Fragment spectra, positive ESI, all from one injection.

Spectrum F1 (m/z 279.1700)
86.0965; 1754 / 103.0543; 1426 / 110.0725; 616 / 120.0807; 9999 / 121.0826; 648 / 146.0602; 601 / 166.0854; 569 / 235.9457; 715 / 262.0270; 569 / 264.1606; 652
[M+H]+ of C15H22N2O3; a weak lead is Phenylalanylisoleucine, CCC(C)C(NC(=O)C(N)Cc1ccccc1)C(=O)O or something close to it. Likely class: Carboxylic acids and derivatives. This scan alone may not settle the call. Observed at 3.8 min.
Ranked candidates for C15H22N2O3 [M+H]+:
  H-Phe-Leu-OH, CC(C)CC(NC(=O)C(N)Cc1ccccc1)C(=O)O, p=12%
  Phenylalanylisoleucine, CCC(C)C(NC(=O)C(N)Cc1ccccc1)C(=O)O, p=3%
  not listed, p=85%

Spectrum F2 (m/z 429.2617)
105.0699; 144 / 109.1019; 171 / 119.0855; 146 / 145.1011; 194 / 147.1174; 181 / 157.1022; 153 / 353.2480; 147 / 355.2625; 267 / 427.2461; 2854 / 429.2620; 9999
Peaks explained: 353.2480 C24H33O2+, 157.1022 C12H13+, 147.1174 C11H15+, 145.1011 C11H13+, 119.0855 C9H11+, 109.1019 C8H13+. C24H38NaO5+; most likely C24H38O5 as [M+Na]+. No structure assigned. Observed at 5.5 min.

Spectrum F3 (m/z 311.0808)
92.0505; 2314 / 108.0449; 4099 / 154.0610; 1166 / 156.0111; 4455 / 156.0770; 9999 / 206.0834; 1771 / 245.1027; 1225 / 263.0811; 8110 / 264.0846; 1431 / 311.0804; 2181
Likely Sulfadimethoxine, COc1cc(NS(=O)(=O)c2ccc(N)cc2)nc(OC)n1 (C12H14N4O4S, [M+H]+). Likely class: Benzene and substituted derivatives. Observed at 4.8 min.
Ranked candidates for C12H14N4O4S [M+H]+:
  Sulfadimethoxine, COc1cc(NS(=O)(=O)c2ccc(N)cc2)nc(OC)n1, p=73%
  sulphamoprine, COc1cc(OC)nc(NS(=O)(=O)c2ccc(N)cc2)n1, p=11%
  Sulfadoxine, COc1ncnc(NS(=O)(=O)c2ccc(N)cc2)c1OC, p=9%
  not listed, p=7%

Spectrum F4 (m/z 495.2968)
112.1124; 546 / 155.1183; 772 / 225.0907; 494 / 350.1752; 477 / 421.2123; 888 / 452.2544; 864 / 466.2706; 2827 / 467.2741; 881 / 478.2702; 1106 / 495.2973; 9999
Assigned ions: 478.2702 C28H36N3O4+, 466.2706 C27H36N3O4+, 452.2544 C26H34N3O4+, 421.2123 C25H29N2O4+, 155.1183 C8H15N2O+, 112.1124 C7H14N+. C28H39N4O4+; most likely C28H38N4O4 as [M+H]+. No structure assigned. Likely class: Macrolactams. Observed at 3.7 min.
Ranked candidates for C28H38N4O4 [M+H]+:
  O=C1CC2NCCCNCCCCN(CCCN1)C(=O)CCc1ccc(O)c(c1)Oc1ccc2cc1 (in silico), p=17%
  not listed, p=83%

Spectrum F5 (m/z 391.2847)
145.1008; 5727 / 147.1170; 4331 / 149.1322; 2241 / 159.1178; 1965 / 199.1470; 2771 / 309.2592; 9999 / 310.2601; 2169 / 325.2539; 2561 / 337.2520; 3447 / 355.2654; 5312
Peaks explained: 309.2592 C23H33+, 145.1008 C11H13+. Tentatively 12-Ketolithocholic acid, CC(CCC(=O)O)C1CCC2C3CCC4CC(O)CCC4(C)C3CC(=O)C12C (C24H38O4, [M+H]+). Likely class: Steroids and steroid derivatives. Observed at 6.4 min.
Ranked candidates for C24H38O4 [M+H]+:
  12-Ketolithocholic acid, CC(CCC(=O)O)C1CCC2C3CCC4CC(O)CCC4(C)C3CC(=O)C12C, p=54%
  CC(CC(O)C(=O)O)C1CCC2C3CCC4CCCCC4(C)C3CC(=O)C12C, p=5%
  7beta-Hydroxy-12-oxo-5beta-cholan-24-oic Acid, CC(CCC(=O)O)C1CCC2C3C(O)CC4CCCCC4(C)C3CC(=O)C12C, p=4%
  not listed, p=37%

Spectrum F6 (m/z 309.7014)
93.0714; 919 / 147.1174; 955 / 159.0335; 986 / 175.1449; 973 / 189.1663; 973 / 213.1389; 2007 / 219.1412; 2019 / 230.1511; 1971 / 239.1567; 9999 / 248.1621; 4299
Unassigned. Observed at 7.6 min.

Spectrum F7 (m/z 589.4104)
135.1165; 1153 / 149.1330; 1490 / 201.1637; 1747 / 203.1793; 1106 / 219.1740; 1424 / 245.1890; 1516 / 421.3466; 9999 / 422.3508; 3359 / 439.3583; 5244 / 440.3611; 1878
Fragment formulas: 439.3583 C30H47O2+, 421.3466 C30H45O+, 219.1740 C15H23O+, 201.1637 C15H21+, 149.1330 C11H17+, 135.1165 C10H15+. C35H57O7+; most likely C35H56O7 as [M+H]+. No structure assigned. Observed at 5.9 min.

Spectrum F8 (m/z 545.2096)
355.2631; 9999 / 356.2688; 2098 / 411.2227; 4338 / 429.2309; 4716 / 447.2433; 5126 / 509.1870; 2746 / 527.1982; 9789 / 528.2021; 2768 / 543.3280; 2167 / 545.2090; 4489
Formula candidates: C23H37N4O7S2+ (72% of fragment height). Precursor loses H2O to 527.1982. Observed at 5.2 min.

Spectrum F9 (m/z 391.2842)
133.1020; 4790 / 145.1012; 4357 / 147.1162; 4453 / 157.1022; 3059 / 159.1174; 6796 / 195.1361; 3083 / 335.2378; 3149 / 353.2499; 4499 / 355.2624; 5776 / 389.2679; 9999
C24H39O4+; most likely C24H38O4 as [M+H]+. No structure assigned. Observed at 5.7 min.
Ranked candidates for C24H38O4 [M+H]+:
  CC(CCC(=O)O)C1CCC2C3CC(=O)C4CC(O)CCC4(C)C3CCC12C, p=9%
  3beta,7beta-Dihydroxychol-5-en-24-oic Acid, CC(CCC(=O)O)C1CCC2C3C(O)C=C4CC(O)CCC4(C)C3CCC12C, p=5%
  not listed, p=86%

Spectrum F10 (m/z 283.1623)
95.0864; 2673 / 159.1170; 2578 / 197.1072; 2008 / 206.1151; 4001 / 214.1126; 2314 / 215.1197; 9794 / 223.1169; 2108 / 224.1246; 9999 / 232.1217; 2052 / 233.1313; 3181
Unknown. Observed at 5.6 min.

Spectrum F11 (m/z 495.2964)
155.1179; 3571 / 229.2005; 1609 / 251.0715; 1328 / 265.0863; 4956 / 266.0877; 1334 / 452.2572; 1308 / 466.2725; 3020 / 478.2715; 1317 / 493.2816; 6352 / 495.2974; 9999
Best ion formula, uncertain: C28H39N4O4+. This scan alone may not settle the call. Observed at 3.8 min.

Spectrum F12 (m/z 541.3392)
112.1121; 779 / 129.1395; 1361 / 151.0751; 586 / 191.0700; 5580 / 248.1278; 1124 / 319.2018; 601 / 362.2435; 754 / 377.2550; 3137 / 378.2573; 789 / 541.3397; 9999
Fragment formulas: 377.2550 C20H33N4O3+, 362.2435 C20H32N3O3+, 248.1278 C14H18NO3+, 191.0700 C11H11O3+, 129.1395 C7H17N2+, 112.1121 C7H14N+. C30H45N4O5+; most likely C30H44N4O5 as [M+H]+. No structure assigned. Observed at 3.6 min.

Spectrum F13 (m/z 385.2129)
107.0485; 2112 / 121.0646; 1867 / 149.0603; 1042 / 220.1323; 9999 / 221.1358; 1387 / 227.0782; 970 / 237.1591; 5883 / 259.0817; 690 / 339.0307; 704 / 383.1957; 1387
Main product ions: 237.1591 C13H21N2O2+, 121.0646 C8H9O+, 107.0485 C7H7O+. Best ion formula, uncertain: C22H29N2O4+. Observed at 4.4 min.

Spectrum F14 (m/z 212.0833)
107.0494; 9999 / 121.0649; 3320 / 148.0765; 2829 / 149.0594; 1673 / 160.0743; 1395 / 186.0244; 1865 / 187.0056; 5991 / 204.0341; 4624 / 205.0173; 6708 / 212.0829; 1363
Fragments with one fitting formula: 121.0649 C8H9O+, 107.0494 C7H7O+. Observed at 4.5 min.

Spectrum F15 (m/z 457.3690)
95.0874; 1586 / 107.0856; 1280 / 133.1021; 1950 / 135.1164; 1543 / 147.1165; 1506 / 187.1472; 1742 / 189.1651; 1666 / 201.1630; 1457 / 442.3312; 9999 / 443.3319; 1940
Assigned ions: 147.1165 C11H15+, 135.1164 C10H15+, 133.1021 C10H13+. Best ion formula, uncertain: C30H49O3+. Observed at 6.7 min.

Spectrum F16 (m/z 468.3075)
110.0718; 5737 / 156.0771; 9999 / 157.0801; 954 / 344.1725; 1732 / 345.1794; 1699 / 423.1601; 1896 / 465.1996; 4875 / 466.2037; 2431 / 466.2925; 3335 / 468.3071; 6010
Fragments with one fitting formula: 156.0771 C6H10N3O2+, 110.0718 C5H8N3+. Observed at 4.5 min.

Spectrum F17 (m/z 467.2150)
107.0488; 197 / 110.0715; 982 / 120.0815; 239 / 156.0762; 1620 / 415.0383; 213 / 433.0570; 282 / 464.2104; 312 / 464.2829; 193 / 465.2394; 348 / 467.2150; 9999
Best ion formula, uncertain: C24H32N2NaO6+. Another ion of the same compound would help confirm this. Observed at 4.4 min.

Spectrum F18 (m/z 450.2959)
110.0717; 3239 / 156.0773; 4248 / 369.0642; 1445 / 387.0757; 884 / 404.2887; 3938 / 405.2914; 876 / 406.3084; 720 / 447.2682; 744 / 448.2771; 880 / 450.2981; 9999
Main product ions: 406.3084 C23H40N3O3+, 156.0773 C6H10N3O2+, 110.0717 C5H8N3+. C24H40N3O5+; most likely C24H39N3O5 as [M+H]+. No structure assigned. Observed at 4.8 min.

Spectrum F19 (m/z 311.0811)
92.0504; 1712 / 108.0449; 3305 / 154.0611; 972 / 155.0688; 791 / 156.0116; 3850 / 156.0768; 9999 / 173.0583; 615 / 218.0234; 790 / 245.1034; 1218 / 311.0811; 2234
Peaks explained: 156.0768 C6H10N3O2+, 156.0116 C6H6NO2S+. Likely Sulfadimethoxine, COc1cc(NS(=O)(=O)c2ccc(N)cc2)nc(OC)n1 (C12H14N4O4S, [M+H]+). Likely class: Benzene and substituted derivatives. Observed at 4.6 min.
Ranked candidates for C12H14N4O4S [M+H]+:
  Sulfadimethoxine, COc1cc(NS(=O)(=O)c2ccc(N)cc2)nc(OC)n1, p=79%
  sulphamoprine, COc1cc(OC)nc(NS(=O)(=O)c2ccc(N)cc2)n1, p=9%
  Sulfadoxine, COc1ncnc(NS(=O)(=O)c2ccc(N)cc2)c1OC, p=5%
  not listed, p=7%

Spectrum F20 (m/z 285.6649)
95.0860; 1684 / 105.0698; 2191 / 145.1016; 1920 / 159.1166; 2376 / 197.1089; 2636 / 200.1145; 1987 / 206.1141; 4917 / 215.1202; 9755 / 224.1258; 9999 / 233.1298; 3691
Not annotated. Observed at 5.4 min.

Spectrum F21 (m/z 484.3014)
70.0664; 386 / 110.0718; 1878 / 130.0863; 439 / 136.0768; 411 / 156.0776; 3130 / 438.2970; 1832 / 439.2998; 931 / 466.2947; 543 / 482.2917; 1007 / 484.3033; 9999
Main product ions: 156.0776 C6H10N3O2+, 110.0718 C5H8N3+. Best ion formula, uncertain: C24H42N3O7+. Observed at 4.4 min.

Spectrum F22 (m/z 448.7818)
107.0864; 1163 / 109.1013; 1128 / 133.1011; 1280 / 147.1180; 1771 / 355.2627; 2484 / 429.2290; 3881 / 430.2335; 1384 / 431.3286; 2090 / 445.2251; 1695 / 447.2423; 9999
Fragments with one fitting formula: 133.1011 C10H13+, 109.1013 C8H13+. Observed at 5.6 min.

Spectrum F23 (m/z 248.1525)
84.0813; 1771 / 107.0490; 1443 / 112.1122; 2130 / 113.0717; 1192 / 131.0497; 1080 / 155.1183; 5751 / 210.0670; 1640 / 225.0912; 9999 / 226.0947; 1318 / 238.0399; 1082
Fragments with one fitting formula: 155.1183 C8H15N2O+, 113.0717 C5H9N2O+, 112.1122 C7H14N+, 84.0813 C5H10N+. Observed at 3.7 min.

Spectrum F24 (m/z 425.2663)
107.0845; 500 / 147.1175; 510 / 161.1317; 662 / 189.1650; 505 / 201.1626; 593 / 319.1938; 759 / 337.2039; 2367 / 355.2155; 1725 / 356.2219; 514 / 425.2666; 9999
Best ion formula, uncertain: C25H38NaO4+. This scan alone may not settle the call. Observed at 7.2 min.

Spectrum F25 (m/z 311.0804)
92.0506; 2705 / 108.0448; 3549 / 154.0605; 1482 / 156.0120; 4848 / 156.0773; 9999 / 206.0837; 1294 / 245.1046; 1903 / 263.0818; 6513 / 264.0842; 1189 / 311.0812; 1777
Main product ions: 156.0773 C6H10N3O2+, 156.0120 C6H6NO2S+, 108.0448 C6H6NO+. Likely Sulfadimethoxine, COc1cc(NS(=O)(=O)c2ccc(N)cc2)nc(OC)n1 (C12H14N4O4S, [M+H]+). Likely class: Benzene and substituted derivatives. Observed at 4.8 min.
Ranked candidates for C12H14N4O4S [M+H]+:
  Sulfadimethoxine, COc1cc(NS(=O)(=O)c2ccc(N)cc2)nc(OC)n1, p=71%
  sulphamoprine, COc1cc(OC)nc(NS(=O)(=O)c2ccc(N)cc2)n1, p=11%
  Sulfadoxine, COc1ncnc(NS(=O)(=O)c2ccc(N)cc2)c1OC, p=9%
  not listed, p=9%

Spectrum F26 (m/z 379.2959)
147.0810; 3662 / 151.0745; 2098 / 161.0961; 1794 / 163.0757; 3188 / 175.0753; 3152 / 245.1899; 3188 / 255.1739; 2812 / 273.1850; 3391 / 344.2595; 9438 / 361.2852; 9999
Assigned ions: 361.2852 C22H37N2O2+, 344.2595 C22H34NO2+. C22H39N2O3+; most likely C22H38N2O3 as [M+H]+. No structure assigned. Observed at 5.4 min.

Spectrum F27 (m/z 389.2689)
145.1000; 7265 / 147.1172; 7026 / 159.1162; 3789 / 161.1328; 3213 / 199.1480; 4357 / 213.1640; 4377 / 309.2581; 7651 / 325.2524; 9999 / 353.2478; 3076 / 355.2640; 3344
Fragment formulas: 325.2524 C23H33O+, 309.2581 C23H33+, 213.1640 C16H21+, 147.1172 C11H15+. Tentatively 3,12-Diketocholanic acid, CC(CCC(=O)O)C1CCC2C3CCC4CC(=O)CCC4(C)C3CC(=O)C12C (C24H36O4, [M+H]+). Likely class: Steroids and steroid derivatives. Observed at 6.3 min.
Ranked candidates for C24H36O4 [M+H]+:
  3,12-Diketocholanic acid, CC(CCC(=O)O)C1CCC2C3CCC4CC(=O)CCC4(C)C3CC(=O)C12C, p=66%
  7,12-Dioxo-5beta-cholan-24-oic acid, CC(CCC(=O)O)C1CCC2C3C(=O)CC4CCCCC4(C)C3CC(=O)C12C, p=3%
  not listed, p=31%

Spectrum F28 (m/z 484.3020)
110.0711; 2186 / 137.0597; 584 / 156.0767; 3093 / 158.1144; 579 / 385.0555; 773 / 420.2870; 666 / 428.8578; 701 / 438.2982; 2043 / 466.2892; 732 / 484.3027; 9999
Formula candidates: C24H42N3O7+ (53% of fragment height). Top candidate: [M+H]+ of C24H41N3O7. Under C24H42N3O7+: assigned ions: 438.2982 C23H40N3O5+, 420.2870 C23H38N3O4+, 156.0767 C6H10N3O2+, 137.0597 C8H9O2+, 110.0711 C5H8N3+. Precursor loses CH2O2 + H2O to 420.2870. Observed at 4.6 min.

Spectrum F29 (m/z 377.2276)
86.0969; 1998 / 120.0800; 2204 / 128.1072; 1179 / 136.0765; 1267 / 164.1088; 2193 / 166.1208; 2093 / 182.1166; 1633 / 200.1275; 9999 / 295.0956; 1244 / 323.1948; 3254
Fragments with one fitting formula: 128.1072 C7H14NO+, 86.0969 C5H12N+. Observed at 3.6 min.

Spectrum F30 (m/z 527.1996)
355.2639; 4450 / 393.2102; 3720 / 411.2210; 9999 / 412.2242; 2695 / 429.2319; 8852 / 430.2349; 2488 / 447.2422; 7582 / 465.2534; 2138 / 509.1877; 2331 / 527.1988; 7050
Formula candidates: C23H35N4O6S2+ (70% of fragment height). Precursor loses SO3 to 447.2422. Observed at 5.2 min.

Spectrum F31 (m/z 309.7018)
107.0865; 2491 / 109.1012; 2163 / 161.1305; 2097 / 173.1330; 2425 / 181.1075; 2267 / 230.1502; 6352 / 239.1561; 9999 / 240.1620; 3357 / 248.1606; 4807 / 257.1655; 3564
Fragments with one fitting formula: 109.1012 C8H13+. Observed at 7.9 min.

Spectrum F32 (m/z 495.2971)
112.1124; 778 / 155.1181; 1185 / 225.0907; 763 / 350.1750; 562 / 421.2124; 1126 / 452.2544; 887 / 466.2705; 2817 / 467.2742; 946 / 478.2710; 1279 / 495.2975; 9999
Fragment formulas: 478.2710 C28H36N3O4+, 466.2705 C27H36N3O4+, 452.2544 C26H34N3O4+, 421.2124 C25H29N2O4+, 155.1181 C8H15N2O+, 112.1124 C7H14N+. C28H39N4O4+; most likely C28H38N4O4 as [M+H]+. No structure assigned. Likely class: Macrolactams. Observed at 3.7 min.
Ranked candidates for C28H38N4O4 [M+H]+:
  O=C1CC2NCCCNCCCCN(CCCN1)C(=O)CCc1ccc(O)c(c1)Oc1ccc2cc1 (in silico), p=17%
  not listed, p=83%

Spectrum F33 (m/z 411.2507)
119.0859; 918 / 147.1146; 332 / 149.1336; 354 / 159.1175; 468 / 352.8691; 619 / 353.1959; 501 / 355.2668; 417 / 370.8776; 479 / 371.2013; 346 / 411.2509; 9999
Peaks explained: 159.1175 C12H15+, 149.1336 C11H17+, 119.0859 C9H11+. Best ion formula, uncertain: C24H36NaO4+. Observed at 6.3 min.

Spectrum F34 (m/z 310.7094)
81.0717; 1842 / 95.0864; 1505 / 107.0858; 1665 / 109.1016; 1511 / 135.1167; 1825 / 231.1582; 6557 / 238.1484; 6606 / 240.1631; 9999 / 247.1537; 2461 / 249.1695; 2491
Fragments with one fitting formula: 109.1016 C8H13+, 107.0858 C8H11+. Observed at 7.7 min.

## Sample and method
Organism: Mus musculus
MS platform: maXis
Preparation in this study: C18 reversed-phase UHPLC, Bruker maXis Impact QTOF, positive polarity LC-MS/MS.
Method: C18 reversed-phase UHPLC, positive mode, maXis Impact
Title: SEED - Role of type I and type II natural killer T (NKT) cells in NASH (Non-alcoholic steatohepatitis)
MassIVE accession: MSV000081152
